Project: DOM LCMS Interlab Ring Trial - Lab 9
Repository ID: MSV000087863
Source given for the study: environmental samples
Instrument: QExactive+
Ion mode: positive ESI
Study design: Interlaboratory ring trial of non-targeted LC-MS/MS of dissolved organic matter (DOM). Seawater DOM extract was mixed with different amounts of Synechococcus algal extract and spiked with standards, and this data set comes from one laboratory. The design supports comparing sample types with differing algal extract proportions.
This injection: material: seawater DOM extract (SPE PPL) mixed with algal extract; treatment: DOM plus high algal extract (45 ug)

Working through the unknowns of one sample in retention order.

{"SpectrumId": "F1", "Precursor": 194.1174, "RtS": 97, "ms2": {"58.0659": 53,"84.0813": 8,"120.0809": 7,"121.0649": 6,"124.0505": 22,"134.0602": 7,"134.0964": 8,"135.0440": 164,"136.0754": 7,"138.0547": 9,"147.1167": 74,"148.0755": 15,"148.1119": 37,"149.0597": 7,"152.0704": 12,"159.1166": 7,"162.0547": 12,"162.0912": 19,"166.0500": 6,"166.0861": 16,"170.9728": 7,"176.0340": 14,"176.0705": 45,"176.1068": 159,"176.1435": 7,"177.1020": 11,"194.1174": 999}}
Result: Likely formula C11H15NO2 ([M+H]+, ion C11H16NO2+). (p = 0.82).
Peak formulas, by exact mass: 194.1174 = precursor; 176.1068 = C11H14NO+ loss of H2O; 166.0861 = C9H12NO2+ loss of C2H4; 162.0912 = C10H12NO+ loss of CH4O; 152.0704 = C8H10NO2+ loss of C3H6; 149.0597 = C9H9O2+ loss of C2H7N; 148.1119 = C10H14N+ loss of CH2O2; 148.0755 = C9H10NO+ loss of C2H6O; 138.0547 = C7H8NO2+ loss of C4H8; 136.0754 = C8H10NO+ loss of C3H6O; 135.0440 = C8H7O2+ loss of C3H9N; 134.0964 = C9H12N+ loss of C2H4O2; 134.0602 = C8H8NO+ loss of C3H8O; 120.0809 = C8H10N+ loss of C3H6O2; 84.0813 = C5H10N+; 58.0659 = C3H8N+
Candidates for C11H15NO2 [M+H]+, with the chance of each: 2-phenyl-2-(propylamino)acetic acid, CCCNC(C(=O)O)c1ccccc1: 7%; 2-phenyl-2-(trimethylazaniumyl)acetate, C[N+](C)(C)C(C(=O)[O-])c1ccccc1: 7%; none of these: 86%

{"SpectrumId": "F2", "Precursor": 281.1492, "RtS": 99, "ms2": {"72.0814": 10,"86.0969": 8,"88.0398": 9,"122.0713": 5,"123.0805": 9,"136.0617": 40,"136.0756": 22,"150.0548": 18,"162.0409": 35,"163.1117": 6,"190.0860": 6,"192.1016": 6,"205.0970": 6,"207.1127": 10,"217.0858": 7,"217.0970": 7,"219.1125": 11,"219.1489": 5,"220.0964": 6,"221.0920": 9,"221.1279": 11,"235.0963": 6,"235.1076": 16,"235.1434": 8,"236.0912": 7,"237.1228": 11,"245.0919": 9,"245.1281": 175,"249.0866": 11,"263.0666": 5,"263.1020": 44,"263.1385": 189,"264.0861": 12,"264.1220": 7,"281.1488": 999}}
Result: Ion formula C14H21N2O4+; adduct and structure open. This scan alone may not settle the call.

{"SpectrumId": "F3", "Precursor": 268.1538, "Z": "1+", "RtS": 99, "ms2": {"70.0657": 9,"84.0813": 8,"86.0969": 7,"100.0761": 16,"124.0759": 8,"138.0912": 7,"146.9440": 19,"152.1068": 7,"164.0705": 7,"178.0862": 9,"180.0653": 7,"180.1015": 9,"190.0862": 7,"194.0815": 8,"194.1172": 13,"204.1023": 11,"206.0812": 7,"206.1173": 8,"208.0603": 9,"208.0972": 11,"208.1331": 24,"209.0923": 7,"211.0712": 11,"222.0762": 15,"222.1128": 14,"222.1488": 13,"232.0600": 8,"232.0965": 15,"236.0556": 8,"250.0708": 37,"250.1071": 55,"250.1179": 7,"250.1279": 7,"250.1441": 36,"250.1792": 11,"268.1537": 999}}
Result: Likely formula C14H21NO4 ([M+H]+, ion C14H22NO4+). This scan alone may not settle the call. (p = 0.76).
Peak formulas, by exact mass: 268.1537 = precursor; 250.1441 = C14H20NO3+ loss of H2O; 222.1488 = C13H20NO2+ loss of CH2O2; 222.1128 = C12H16NO3+ loss of C2H6O; 208.1331 = C12H18NO2+ loss of C2H4O2; 208.0972 = C11H14NO3+ loss of C3H8O; 206.1173 = C12H16NO2+ loss of C2H6O2; 206.0812 = C11H12NO3+ loss of C3H10O; 204.1023 = C12H14NO2+ loss of C2H8O2; 194.1172 = C11H16NO2+ loss of C3H6O2; 194.0815 = C10H12NO3+ loss of C4H10O; 190.0862 = C11H12NO2+ loss of C3H10O2; 180.1015 = C10H14NO2+ loss of C4H8O2; 180.0653 = C9H10NO3+ loss of C5H12O; 178.0862 = C10H12NO2+ loss of C4H10O2; 164.0705 = C9H10NO2+; 152.1068 = C9H14NO+; 138.0912 = C8H12NO+; 124.0759 = C7H10NO+; 100.0761 = C5H10NO+; 86.0969 = C5H12N+; 84.0813 = C5H10N+; 70.0657 = C4H8N+

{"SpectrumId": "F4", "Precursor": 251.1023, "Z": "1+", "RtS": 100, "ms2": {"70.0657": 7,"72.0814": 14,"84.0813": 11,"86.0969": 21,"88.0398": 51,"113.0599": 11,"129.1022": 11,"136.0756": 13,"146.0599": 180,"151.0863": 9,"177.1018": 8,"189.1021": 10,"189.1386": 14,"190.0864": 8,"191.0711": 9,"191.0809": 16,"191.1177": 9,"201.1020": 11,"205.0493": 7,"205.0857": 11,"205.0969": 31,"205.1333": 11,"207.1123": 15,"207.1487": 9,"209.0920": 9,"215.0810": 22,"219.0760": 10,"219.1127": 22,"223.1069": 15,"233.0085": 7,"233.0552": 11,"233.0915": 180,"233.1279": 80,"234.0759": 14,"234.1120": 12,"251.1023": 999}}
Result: Ion formula C12H15N2O4+; adduct and structure open.

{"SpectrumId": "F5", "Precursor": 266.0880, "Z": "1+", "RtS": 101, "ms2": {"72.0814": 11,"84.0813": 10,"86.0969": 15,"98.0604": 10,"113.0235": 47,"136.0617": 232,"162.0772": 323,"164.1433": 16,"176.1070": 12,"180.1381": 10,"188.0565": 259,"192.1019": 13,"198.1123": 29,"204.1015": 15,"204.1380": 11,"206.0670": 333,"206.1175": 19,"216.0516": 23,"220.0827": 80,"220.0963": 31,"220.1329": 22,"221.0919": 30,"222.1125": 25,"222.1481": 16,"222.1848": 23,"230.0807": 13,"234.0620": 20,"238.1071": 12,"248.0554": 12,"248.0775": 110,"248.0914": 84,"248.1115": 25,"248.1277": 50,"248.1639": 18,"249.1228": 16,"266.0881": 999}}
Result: Likely formula C10H11N5O4 ([M+H]+, ion C10H12N5O4+). Class: Carboxylic acids and derivatives. (p = 0.90).
Peak formulas, by exact mass: 266.0881 = precursor; 248.0775 = C10H10N5O3+ loss of H2O; 234.0620 = C9H8N5O3+ loss of CH4O; 220.0827 = C9H10N5O2+ loss of CH2O2; 216.0516 = C9H6N5O2+ loss of CH6O2; 206.0670 = C8H8N5O2+ loss of C2H4O2; 188.0565 = C8H6N5O+ loss of C2H6O3; 113.0235 = C5H5O3+

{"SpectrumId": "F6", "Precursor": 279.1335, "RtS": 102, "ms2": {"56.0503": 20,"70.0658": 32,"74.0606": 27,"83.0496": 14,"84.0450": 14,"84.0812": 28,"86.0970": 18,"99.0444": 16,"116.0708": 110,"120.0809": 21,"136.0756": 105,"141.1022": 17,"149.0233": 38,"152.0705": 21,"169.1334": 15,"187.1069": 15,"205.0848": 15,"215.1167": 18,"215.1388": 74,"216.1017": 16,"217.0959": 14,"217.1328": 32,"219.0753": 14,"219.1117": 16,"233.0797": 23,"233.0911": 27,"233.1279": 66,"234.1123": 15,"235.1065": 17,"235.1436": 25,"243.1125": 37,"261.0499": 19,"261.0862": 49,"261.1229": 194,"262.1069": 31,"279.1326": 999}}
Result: Losses from the precursor: NH3 to 262.1069, H2O to 261.1229, 2 H2O to 243.1125, CH2O2 to 233.1279. Small ions: 169.1334 C9H17N2O+, 152.0705 C8H10NO2+, 149.0233 C8H5O3+, 141.1022 C7H13N2O+, 136.0756 C8H10NO+, 120.0809 C8H10N+, 116.0708 C5H10NO2+, 99.0444 C5H7O2+, 86.0970 C5H12N+, 84.0812 C5H10N+, 84.0450 C4H6NO+, 83.0496 C5H7O+, 74.0606 C3H8NO+. Commonly read as 149.0233 (phthalate), 136.0756 (tyrosine immonium), though other structures fit.

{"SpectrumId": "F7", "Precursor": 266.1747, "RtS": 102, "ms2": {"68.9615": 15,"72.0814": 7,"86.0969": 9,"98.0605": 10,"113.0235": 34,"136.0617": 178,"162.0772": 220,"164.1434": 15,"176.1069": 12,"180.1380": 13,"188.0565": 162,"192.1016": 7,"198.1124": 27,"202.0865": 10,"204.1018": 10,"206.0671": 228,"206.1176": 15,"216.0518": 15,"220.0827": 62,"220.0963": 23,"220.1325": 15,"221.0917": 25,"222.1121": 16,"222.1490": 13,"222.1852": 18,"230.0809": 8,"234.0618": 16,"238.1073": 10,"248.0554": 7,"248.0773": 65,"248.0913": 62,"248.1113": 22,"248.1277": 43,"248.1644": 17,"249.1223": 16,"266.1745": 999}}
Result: Ion formula C15H24NO3+; adduct and structure open. This scan alone may not settle the call.

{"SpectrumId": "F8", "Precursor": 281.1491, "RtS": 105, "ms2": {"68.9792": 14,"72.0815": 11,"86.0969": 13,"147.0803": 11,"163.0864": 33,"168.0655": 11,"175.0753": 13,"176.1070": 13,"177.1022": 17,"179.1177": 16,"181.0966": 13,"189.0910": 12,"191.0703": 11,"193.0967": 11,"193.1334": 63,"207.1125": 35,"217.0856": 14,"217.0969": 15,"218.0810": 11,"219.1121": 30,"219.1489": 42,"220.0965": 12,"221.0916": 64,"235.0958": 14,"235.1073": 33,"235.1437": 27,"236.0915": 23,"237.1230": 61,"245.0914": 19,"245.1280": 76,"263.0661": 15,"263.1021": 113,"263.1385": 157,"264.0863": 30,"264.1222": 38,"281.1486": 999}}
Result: Ion formula C14H21N2O4+; adduct and structure open. (p = 0.95).
Peak formulas, by exact mass: 281.1486 = precursor; 245.1280 = C14H17N2O2+ loss of 2 H2O; 237.1230 = C12H17N2O3+ loss of C2H4O; 236.0915 = C12H14NO4+ loss of C2H7N; 235.1437 = C13H19N2O2+ loss of CH2O2; 235.1073 = C12H15N2O3+ loss of C2H6O; 221.0916 = C11H13N2O3+ loss of C3H8O; 220.0965 = C12H14NO3+ loss of C2H7NO; 219.1489 = C13H19N2O+ loss of CH2O3; 218.0810 = C12H12NO3+ loss of C2H9NO; 217.0969 = C12H13N2O2+ loss of C2H8O2; 217.0856 = C13H13O3+ loss of CH8N2O; 207.1125 = C11H15N2O2+ loss of C3H6O2; 193.1334 = C11H17N2O+ loss of C3H4O3; 193.0967 = C10H13N2O2+ loss of C4H8O2; 191.0703 = C11H11O3+ loss of C3H10N2O; 189.0910 = C12H13O2+ loss of C2H8N2O2; 181.0966 = C9H13N2O2+; 179.1177 = C10H15N2O+; 177.1022 = C10H13N2O+; 176.1070 = C11H14NO+; 175.0753 = C11H11O2+; 168.0655 = C8H10NO3+; 163.0864 = C9H11N2O+; 147.0803 = C10H11O+; 86.0969 = C5H12N+; 72.0815 = C4H10N+

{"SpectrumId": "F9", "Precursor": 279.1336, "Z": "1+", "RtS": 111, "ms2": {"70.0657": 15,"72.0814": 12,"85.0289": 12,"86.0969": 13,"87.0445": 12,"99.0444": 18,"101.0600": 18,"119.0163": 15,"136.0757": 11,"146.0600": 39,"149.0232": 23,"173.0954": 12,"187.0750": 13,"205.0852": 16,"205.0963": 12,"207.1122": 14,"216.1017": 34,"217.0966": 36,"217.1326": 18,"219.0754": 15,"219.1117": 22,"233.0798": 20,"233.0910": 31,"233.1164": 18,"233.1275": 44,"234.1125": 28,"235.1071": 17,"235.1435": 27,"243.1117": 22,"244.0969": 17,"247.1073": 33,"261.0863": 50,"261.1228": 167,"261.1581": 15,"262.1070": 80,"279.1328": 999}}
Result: Losses from the precursor: NH3 to 262.1070, H2O to 261.1228, CH4O to 247.1073, CH3NO to 234.1125. Small ions: 149.0232 C8H5O3+, 146.0600 C9H8NO+, 136.0757 C8H10NO+, 101.0600 C5H9O2+, 99.0444 C5H7O2+, 87.0445 C4H7O2+, 86.0969 C5H12N+, 85.0289 C4H5O2+, 72.0814 C4H10N+, 70.0657 C4H8N+.

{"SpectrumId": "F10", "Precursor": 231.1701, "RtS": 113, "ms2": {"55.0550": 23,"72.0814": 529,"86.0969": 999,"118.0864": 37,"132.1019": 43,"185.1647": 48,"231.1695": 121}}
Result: Tentatively ValylIsoleucine, CCC(C)C(NC(=O)C(N)C(C)C)C(=O)O or a related isomer (C11H22N2O3, [M+H]+). Class: Carboxylic acids and derivatives. (p = 0.55).
Peak formulas, by exact mass: 231.1695 = precursor; 185.1647 = C10H21N2O+ loss of CH2O2; 132.1019 = C6H14NO2+ loss of C5H9NO; 86.0969 = C5H12N+; 72.0814 = C4H10N+

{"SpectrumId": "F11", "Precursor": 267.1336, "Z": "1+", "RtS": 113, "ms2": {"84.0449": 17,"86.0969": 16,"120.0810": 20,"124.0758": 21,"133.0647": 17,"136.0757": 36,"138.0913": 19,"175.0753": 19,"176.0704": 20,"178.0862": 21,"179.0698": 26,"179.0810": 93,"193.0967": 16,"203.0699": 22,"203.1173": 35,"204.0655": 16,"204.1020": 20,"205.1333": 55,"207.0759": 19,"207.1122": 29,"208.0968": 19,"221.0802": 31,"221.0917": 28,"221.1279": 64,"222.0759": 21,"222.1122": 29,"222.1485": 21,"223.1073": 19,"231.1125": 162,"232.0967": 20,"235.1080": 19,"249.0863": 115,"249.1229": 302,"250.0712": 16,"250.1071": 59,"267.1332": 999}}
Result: Likely formula C13H18N2O4 ([M+H]+, ion C13H19N2O4+).

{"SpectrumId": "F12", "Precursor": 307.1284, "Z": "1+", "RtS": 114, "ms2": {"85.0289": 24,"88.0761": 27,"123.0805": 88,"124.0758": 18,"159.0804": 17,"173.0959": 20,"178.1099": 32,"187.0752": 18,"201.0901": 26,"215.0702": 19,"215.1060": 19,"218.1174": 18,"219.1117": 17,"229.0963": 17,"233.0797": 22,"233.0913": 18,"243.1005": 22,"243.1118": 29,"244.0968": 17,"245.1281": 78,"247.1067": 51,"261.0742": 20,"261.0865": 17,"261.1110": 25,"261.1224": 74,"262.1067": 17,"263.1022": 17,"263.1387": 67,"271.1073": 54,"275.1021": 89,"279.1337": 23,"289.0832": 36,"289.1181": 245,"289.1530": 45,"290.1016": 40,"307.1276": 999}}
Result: Losses from the precursor: H2O to 289.1181, CH4O to 275.1021, 2 H2O to 271.1073, CO2 to 263.1387. Small ions: 159.0804 C11H11O+, 124.0758 C7H10NO+, 123.0805 C8H11O+, 88.0761 C4H10NO+, 85.0289 C4H5O2+.

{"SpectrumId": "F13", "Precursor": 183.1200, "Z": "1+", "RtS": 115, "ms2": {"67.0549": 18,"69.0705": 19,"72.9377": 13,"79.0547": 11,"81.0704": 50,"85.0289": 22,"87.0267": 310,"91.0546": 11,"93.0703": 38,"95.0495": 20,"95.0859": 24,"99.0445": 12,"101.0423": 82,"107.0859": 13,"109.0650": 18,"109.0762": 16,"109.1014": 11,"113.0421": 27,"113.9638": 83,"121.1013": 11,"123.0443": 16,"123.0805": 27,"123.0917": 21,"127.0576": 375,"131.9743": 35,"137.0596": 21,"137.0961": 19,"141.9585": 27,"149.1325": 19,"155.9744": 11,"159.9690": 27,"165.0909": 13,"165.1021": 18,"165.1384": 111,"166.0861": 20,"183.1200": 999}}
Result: Ion formula probably C11H19S+. (p = 0.76).
Peak formulas, by exact mass: 183.1200 = precursor; 149.1325 = C11H17+ loss of H2S; 127.0576 = C7H11S+ loss of C4H8; 113.0421 = C6H9S+ loss of C5H10; 101.0423 = C5H9S+ loss of C6H10; 95.0859 = C7H11+ loss of C4H8S; 93.0703 = C7H9+ loss of C4H10S; 87.0267 = C4H7S+ loss of C7H12; 81.0704 = C6H9+; 69.0705 = C5H9+; 67.0549 = C5H7+

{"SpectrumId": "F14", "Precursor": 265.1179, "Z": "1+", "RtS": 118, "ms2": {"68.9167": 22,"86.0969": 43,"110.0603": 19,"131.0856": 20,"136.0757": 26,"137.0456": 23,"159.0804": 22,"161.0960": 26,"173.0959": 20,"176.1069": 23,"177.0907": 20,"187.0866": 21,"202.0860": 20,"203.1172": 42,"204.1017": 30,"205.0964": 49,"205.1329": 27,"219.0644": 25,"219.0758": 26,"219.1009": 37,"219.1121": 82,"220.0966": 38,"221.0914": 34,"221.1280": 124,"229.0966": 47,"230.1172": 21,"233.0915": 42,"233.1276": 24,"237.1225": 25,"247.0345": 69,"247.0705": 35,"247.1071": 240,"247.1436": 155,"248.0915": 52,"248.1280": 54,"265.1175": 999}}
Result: Ion formula C13H17N2O4+; adduct and structure open.

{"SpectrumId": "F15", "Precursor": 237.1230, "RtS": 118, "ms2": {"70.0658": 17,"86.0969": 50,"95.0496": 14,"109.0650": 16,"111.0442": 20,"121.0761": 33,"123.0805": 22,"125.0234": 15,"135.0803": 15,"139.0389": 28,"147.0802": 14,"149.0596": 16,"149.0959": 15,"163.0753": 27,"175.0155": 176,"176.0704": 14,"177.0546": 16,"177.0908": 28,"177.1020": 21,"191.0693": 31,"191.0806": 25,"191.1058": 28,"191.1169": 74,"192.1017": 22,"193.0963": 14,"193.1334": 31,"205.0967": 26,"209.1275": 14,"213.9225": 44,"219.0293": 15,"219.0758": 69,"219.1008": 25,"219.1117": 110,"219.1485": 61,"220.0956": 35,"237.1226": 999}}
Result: Ion formula probably C12H17N2O3+.

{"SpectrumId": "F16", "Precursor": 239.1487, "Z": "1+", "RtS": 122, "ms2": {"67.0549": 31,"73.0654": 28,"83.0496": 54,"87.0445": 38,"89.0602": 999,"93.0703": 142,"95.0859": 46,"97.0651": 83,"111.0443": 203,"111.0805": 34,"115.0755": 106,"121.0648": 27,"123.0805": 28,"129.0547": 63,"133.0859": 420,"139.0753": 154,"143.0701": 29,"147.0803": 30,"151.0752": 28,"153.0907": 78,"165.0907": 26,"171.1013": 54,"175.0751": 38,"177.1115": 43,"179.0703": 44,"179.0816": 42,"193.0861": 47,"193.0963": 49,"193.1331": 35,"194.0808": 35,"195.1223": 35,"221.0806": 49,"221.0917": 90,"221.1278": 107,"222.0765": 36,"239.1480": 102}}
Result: Likely pentaethylene glycol, OCCOCCOCCOCCOCCO (C10H22O6, [M+H]+). (p = 0.75).
Peak formulas, by exact mass: 239.1480 = precursor; 177.1115 = C8H17O4+ from *CCOCCOCCOCCO; 171.1013 = C9H15O3+ loss of CH8O3; 153.0907 = C9H13O2+ loss of CH10O4; 139.0753 = C8H11O2+; 133.0859 = C6H13O3+ from *CCOCCOCCO; 129.0547 = C6H9O3+; 115.0755 = C6H11O2+; 111.0443 = C6H7O2+; 97.0651 = C6H9O+; 95.0859 = C7H11+; 93.0703 = C7H9+; 89.0602 = C4H9O2+ from *CCOCCO; 83.0496 = C5H7O+
Candidates for C10H22O6 [M+H]+, with the chance of each: pentaethylene glycol, OCCOCCOCCOCCOCCO: 75%; 1-[2-[2-[2-(1-hydroxyethoxy)ethoxy]ethoxy]ethoxy]ethanol, CC(O)OCCOCCOCCOC(C)O: 3%; none of these: 22%
